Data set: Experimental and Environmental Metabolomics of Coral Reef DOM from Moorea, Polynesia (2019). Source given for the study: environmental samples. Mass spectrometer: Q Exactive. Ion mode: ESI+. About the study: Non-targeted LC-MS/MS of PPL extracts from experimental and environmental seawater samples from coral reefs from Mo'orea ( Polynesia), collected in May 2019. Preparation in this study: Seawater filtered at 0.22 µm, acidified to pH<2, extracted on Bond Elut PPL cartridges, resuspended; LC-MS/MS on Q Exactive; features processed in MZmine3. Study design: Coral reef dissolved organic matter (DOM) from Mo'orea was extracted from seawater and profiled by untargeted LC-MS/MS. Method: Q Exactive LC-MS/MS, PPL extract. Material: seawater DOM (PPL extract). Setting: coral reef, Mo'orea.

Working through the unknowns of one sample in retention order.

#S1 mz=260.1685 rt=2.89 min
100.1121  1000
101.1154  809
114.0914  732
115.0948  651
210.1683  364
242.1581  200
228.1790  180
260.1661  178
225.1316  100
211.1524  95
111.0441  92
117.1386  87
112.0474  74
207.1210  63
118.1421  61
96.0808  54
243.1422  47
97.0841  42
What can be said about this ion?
Mass differences fit H2O to 242.1581, H2O + NH3 to 225.1316. Low-mass fragments fit 114.0914 C6H12NO+, 100.1121 C6H14N+, 96.0808 C6H10N+. Formula: undetermined. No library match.

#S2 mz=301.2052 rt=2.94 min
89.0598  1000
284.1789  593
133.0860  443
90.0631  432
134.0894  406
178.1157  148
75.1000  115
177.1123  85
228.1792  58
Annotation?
Ion formula C12H30NO7+; adduct and structure open. The selected precursor is its M+1 isotope peak.

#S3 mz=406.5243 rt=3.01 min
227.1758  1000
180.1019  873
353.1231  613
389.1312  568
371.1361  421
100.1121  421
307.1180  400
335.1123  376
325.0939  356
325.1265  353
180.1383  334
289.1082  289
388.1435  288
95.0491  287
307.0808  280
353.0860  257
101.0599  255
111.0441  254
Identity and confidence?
Low-mass fragments fit 111.0441 C6H7O2+, 101.0599 C5H9O2+, 100.1121 C6H14N+, 95.0491 C6H7O+. Formula: undetermined. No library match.

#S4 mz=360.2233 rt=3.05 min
87.0442  1000 <C4H7O2+>
131.0704  252 <C6H11O3+>
219.1224  107
360.2183  87
89.0598  81 <C4H9O2+>
325.1288  75
113.0598  74 <C6H9O2+>
325.0923  73
307.1181  66
175.0968  55 <C8H15O4+ (C6H19NO5 lost)>
279.0869  46
279.1230  41
261.1126  41
Best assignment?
Best ion formula, uncertain: C14H34NO9+. This ion alone may not settle the call.

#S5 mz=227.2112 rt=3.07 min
100.1121  1000 <C6H14N+ (C7H13NO lost)>
209.1649  298
83.0857  40 <C6H11+ (C7H16N2O lost)>
Annotation?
Ion C13H27N2O+, likely [M+H]+ of C13H26N2O; structure open.

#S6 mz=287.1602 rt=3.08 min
111.0441  1000 <C6H7O2+ (C7H16N2O3 lost)>
270.1895  785
128.0707  757 <C6H10NO2+ (C7H13NO3 lost)>
143.1263  655
142.1228  607 <C8H16NO+ (C5H7NO4 lost)>
238.1076  390 <C12H16NO4+ (CH7NO lost)>
100.1121  237 <C6H14N+ (C7H9NO5 lost)>
211.1525  209
100.0758  204 <C5H10NO+ (C8H13NO4 lost)>
143.0704  177 <C7H11O3+ (C6H12N2O2 lost)>
101.1155  163
229.1632  153
160.1530  119
270.1339  106 <C13H20NO5+ (NH3 lost)>
159.1494  104 <C8H19N2O+ (C5H4O4 lost)>
160.0971  71 <C7H14NO3+ (C6H9NO2 lost)>
83.0493  70 <C5H7O+>
210.1490  52 <C12H20NO2+ (CH3NO3 lost)>
Identity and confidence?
Best ion formula, uncertain: C13H23N2O5+.

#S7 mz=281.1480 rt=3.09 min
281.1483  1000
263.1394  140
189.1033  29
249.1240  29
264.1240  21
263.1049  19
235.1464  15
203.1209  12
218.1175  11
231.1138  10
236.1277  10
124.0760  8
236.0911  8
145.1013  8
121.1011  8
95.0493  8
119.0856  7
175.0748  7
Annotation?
Low-mass fragments fit 145.1013 C11H13+, 124.0760 C7H10NO+, 121.1011 C9H13+, 119.0856 C9H11+, 95.0493 C6H7O+. Formula: undetermined. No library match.

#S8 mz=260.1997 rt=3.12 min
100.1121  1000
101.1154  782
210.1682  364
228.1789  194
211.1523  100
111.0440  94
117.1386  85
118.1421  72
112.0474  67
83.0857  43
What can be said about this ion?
Low-mass fragments fit 100.1121 C6H14N+. Formula: undetermined. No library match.

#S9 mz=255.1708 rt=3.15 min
255.1704  1000 <C13H23N2O3+ (precursor)>
128.1071  673 <C7H14NO+ (C6H9NO2 lost)>
83.0857  432 <C6H11+ (C7H12N2O3 lost)>
223.1442  184 <C12H19N2O2+ (CH4O lost)>
238.1071  117
191.1062  79 <C12H15O2+ (CH8N2O lost)>
196.0971  79 <C10H14NO3+ (C3H9N lost)>
223.1100  75
237.1244  72
227.1756  71 <C12H23N2O2+ (CO lost)>
96.0809  69 <C6H10N+ (C7H13NO3 lost)>
163.0756  64 <C10H11O2+ (C3H12N2O lost)>
135.0807  61 <C9H11O+ (C4H12N2O2 lost)>
210.1127  61 <C11H16NO3+ (C2H7N lost)>
128.0708  60 <C6H10NO2+ (C7H13NO lost)>
177.0905  59 <C11H13O2+ (C2H10N2O lost)>
105.0700  54 <C8H9+ (C5H14N2O3 lost)>
119.0856  54 <C9H11+ (C4H12N2O3 lost)>
Identity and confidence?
Best ion formula, uncertain: C13H23N2O3+.

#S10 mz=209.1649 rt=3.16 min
209.1650  1000 <C12H21N2O+ (precursor)>
100.1121  488 <C6H14N+ (C6H7NO lost)>
139.0865  122 <C7H11N2O+ (C5H10 lost)>
83.0857  115 <C6H11+ (C6H10N2O lost)>
82.0654  87 <C5H8N+ (C7H13NO lost)>
110.0601  78 <C6H8NO+ (C6H13N lost)>
192.1019  76
164.1070  71 <C10H14NO+ (C2H7N lost)>
127.0866  59 <C6H11N2O+ (C6H10 lost)>
163.0756  58
149.0969  53 <C10H13O+ (C2H8N2 lost)>
121.0648  53 <C8H9O+ (C4H12N2 lost)>
149.0602  48
93.0699  46 <C7H9+ (C5H12N2O lost)>
119.0856  46 <C9H11+ (C3H10N2O lost)>
191.1545  46 <C12H19N2+ (H2O lost)>
135.0806  46 <C9H11O+ (C3H10N2 lost)>
84.0810  45 <C5H10N+ (C7H11NO lost)>
Annotation?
Ion formula C12H21N2O+; adduct and structure open. This scan alone may not settle the call.

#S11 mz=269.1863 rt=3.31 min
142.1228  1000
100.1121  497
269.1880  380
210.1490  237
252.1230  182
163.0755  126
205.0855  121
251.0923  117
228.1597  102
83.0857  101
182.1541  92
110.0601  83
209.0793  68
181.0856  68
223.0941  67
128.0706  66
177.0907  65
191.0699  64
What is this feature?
Low-mass fragments fit 142.1228 C8H16NO+, 128.0706 C6H10NO2+, 110.0601 C6H8NO+, 100.1121 C6H14N+, 83.0857 C6H11+. Formula candidates: C14H25N2O3+ (62% of fragment height). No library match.

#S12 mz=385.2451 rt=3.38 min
100.1121  1000 <C6H14N+>
142.1227  543 <C8H16NO+>
209.1649  334 <C12H21N2O+ (C6H12N2O4 lost)>
227.1755  159 <C12H23N2O2+ (C6H10N2O3 lost)>
210.1489  159 <C12H20NO2+ (C6H13N3O3 lost)>
269.1861  154 <C14H25N2O3+ (C4H8N2O2 lost)>
367.3071  113
128.0706  103 <C6H10NO2+>
159.1493  95 <C8H19N2O+>
114.0914  85 <C6H12NO+>
228.1596  76 <C12H22NO3+ (C6H11N3O2 lost)>
83.0857  52 <C6H11+>
117.1386  43 <C6H17N2+>
Identity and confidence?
Ion C18H33N4O5+, likely [M+H]+ of C18H32N4O5; structure open.

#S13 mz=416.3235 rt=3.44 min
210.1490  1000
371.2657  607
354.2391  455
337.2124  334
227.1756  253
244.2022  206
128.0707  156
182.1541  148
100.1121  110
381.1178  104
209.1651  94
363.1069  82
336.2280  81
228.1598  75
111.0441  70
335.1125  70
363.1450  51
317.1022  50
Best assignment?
Mass differences fit C2H7N to 371.2657. Low-mass fragments fit 128.0707 C6H10NO2+, 111.0441 C6H7O2+, 100.1121 C6H14N+. Formula: undetermined. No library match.

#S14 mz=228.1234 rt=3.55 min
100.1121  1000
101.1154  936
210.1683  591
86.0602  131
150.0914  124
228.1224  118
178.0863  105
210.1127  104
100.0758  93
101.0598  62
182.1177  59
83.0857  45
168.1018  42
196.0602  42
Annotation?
Ion formula C11H18NO4+; adduct and structure open.

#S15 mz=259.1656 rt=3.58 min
100.0757  1000 <C5H10NO+ (C7H13NO3 lost)>
142.0322  827
242.1387  530 <C12H20NO4+ (NH3 lost)>
192.1019  527 <C11H14NO2+ (CH9NO2 lost)>
210.1126  295 <C11H16NO3+ (CH7NO lost)>
114.0914  283 <C6H12NO+ (C6H11NO3 lost)>
115.0754  261 <C6H11O2+ (C6H12N2O2 lost)>
100.1121  233 <C6H14N+ (C6H9NO4 lost)>
214.1438  210 <C11H20NO3+ (CH3NO lost)>
170.0271  185
86.0602  147 <C4H8NO+ (C8H15NO3 lost)>
164.1071  138 <C10H14NO+ (C2H9NO3 lost)>
128.0706  135 <C6H10NO2+ (C6H13NO2 lost)>
242.1748  99
142.0864  93 <C7H12NO2+ (C5H11NO2 lost)>
259.1664  92 <C12H23N2O4+ (precursor)>
111.0441  92 <C6H7O2+ (C6H16N2O2 lost)>
227.1392  81 <C11H19N2O3+ (CH4O lost)>
Best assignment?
Ion C12H23N2O4+, likely [M+H]+ of C12H22N2O4; structure open.

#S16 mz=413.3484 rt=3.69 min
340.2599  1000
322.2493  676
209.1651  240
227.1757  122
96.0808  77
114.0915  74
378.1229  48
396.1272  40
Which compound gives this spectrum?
Low-mass fragments fit 114.0915 C6H12NO+, 96.0808 C6H10N+. Formula candidates: C22H45N4O3+ (66% of fragment height). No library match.

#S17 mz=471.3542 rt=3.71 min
471.3547  1000 <C24H47N4O5+ (precursor)>
100.1121  326 <C6H14N+>
210.1490  278 <C12H20NO2+>
209.1651  167 <C12H21N2O+>
453.3485  89
227.1756  73 <C12H23N2O2+>
182.1540  63 <C11H20NO+>
228.1598  59 <C12H22NO3+>
245.1860  46 <C12H25N2O3+>
337.2126  43
128.0707  41 <C6H10NO2+>
354.2394  27 <C18H32N3O4+ (C6H15NO lost)>
439.3290  27 <C23H43N4O4+ (CH4O lost)>
114.0914  25 <C6H12NO+>
343.3067  23 <C18H39N4O2+ (C6H8O3 lost)>
226.1916  23 <C12H24N3O+>
111.0441  22 <C6H7O2+>
336.2279  22
What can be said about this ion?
[M+H]+ of C24H46N4O5; a weak lead is NCCCCCCNC(=O)CCCCC(=O)NCCCCCCNC(=O)CCCCC(=O)O or something close to it.
Candidates for C24H46N4O5 [M+H]+, with the chance of each: NCCCCCCNC(=O)CCCCC(=O)NCCCCCCNC(=O)CCCCC(=O)O, p=39%; none of these, p=61%

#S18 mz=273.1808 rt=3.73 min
114.0915  1000 <C6H12NO+ (C7H13NO3 lost)>
241.1549  186 <C12H21N2O3+ (CH4O lost)>
273.1813  103 <C13H25N2O4+ (precursor)>
111.0442  89 <C6H7O2+ (C7H18N2O2 lost)>
224.1284  72 <C12H18NO3+ (CH7NO lost)>
128.1071  67 <C7H14NO+ (C6H11NO3 lost)>
96.0808  56 <C6H10N+ (C7H15NO4 lost)>
115.0754  50 <C6H11O2+ (C7H14N2O2 lost)>
131.1180  47 <C6H15N2O+ (C7H10O3 lost)>
206.1177  43 <C12H16NO2+ (CH9NO2 lost)>
Identity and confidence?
Ion C13H25N2O4+, likely [M+H]+ of C13H24N2O4; structure open.
Candidates for C13H24N2O4 [M+H]+, with the chance of each: NC(=O)CCCCCNC(=O)CCCCCC(=O)O (in silico), p=7%; COC(=O)CCCCC(=O)NCCCCCC(N)=O (in silico), p=5%; none of these, p=88%

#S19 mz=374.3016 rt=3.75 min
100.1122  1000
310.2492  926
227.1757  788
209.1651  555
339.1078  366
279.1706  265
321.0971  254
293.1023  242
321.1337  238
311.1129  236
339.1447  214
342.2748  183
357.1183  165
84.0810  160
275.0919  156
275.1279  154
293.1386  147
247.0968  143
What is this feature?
Mass differences fit CH4O to 342.2748. Low-mass fragments fit 100.1122 C6H14N+, 84.0810 C5H10N+. Often a marker: 84.0810 (lysine or pipecolate immonium); isomers are possible. Formula: undetermined. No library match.

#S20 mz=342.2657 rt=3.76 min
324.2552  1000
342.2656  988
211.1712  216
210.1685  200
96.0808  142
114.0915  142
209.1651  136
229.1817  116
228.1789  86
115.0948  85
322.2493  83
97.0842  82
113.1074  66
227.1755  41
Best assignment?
Mass differences fit H2O to 324.2552. Low-mass fragments fit 114.0915 C6H12NO+, 113.1074 C6H13N2+, 96.0808 C6H10N+. Formula: undetermined. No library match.

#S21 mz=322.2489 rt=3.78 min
322.2479  1000 <C18H32N3O2+ (precursor)>
209.1650  674 <C12H21N2O+ (C6H11NO lost)>
114.0915  277 <C6H12NO+>
113.1074  174 <C6H13N2+>
96.0808  158 <C6H10N+>
226.1917  91 <C12H24N3O+ (C6H8O lost)>
What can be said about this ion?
Best ion formula, uncertain: C18H32N3O2+.

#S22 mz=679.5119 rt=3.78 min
340.2599  1000 <C18H34N3O3+>
322.2493  568 <C18H32N3O2+>
209.1651  176 <C12H21N2O+>
227.1756  100 <C12H23N2O2+>
114.0915  63 <C6H12NO+>
96.0809  60 <C6H10N+>
Identity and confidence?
Best ion formula, uncertain: C36H67N6O6+.

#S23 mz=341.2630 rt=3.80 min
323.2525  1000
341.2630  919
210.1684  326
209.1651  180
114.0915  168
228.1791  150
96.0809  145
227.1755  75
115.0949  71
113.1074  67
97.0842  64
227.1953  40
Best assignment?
Ion formula C18H34N3O3+; adduct and structure open. The selected precursor is its M+1 isotope peak.

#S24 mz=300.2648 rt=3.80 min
300.2650  1000 <C16H34N3O2+ (precursor)>
156.1385  781 <C9H18NO+ (C7H16N2O lost)>
100.1122  777 <C6H14N+>
184.1334  414 <C10H18NO2+ (C6H16N2 lost)>
283.2019  327
87.0442  296 <C4H7O2+>
209.1651  168
210.1491  163
227.1756  133 <C12H23N2O2+ (C4H11N lost)>
173.1650  122 <C9H21N2O+ (C7H13NO lost)>
228.1597  109
283.1183  102
265.1075  98
219.1230  63
268.1548  52
83.0857  52 <C6H11+>
219.1016  51
131.0704  50
Which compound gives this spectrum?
Ion C16H34N3O2+, likely [M+H]+ of C16H33N3O2; structure open.

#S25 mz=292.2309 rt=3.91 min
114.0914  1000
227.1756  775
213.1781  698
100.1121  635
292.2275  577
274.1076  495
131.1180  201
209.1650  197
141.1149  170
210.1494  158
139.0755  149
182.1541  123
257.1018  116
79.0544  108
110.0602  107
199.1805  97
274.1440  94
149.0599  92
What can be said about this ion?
Low-mass fragments fit 100.1121 C6H14N+, 79.0544 C6H7+. Formula: undetermined. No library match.
